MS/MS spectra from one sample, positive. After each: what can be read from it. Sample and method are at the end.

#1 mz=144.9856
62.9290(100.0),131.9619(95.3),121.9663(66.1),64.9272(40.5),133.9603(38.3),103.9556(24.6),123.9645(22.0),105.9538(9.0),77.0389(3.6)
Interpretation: Reads as inorganic or metal-containing ion. Retention time: 27.1 min.

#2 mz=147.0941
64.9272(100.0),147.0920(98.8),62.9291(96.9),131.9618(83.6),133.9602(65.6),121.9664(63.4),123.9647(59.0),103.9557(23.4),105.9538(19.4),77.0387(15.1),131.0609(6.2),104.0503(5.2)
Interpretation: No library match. No confident formula. Fragments with one fitting formula: 131.0609 C8H7N2+, 104.0503 C7H6N+. Retention time: 27.2 min.

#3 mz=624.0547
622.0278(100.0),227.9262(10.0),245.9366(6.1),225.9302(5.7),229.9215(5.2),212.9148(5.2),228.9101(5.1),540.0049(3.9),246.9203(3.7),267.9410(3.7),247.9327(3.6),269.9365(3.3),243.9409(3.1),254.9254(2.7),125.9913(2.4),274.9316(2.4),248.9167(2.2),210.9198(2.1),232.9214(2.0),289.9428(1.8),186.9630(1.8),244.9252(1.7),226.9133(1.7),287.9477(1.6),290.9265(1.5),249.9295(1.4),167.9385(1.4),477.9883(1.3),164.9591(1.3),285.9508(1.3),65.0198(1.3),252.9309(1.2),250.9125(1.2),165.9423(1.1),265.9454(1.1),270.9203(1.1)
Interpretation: Reads as inorganic or metal-containing ion. Retention time: 29.9 min.

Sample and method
Sample origin: Pseudo-nitzschia multistriata
Instrument: Bruker Daltonics maXis series
Preparation in this study: Cells filtered, lyophilized, sequentially extracted with dichloromethane, dichloromethane:methanol 1:1 and methanol; C18 UPLC, water/acetonitrile with formic acid, positive ESI, Bruker maXis QToF data-dependent MS/MS.
Medium: artificial sea water
Material: cell pellet endo-metabolites
Dataset: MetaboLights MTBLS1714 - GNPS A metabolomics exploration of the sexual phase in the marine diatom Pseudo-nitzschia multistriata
Tags: GNPS Metabolomics MetaboLights
MassIVE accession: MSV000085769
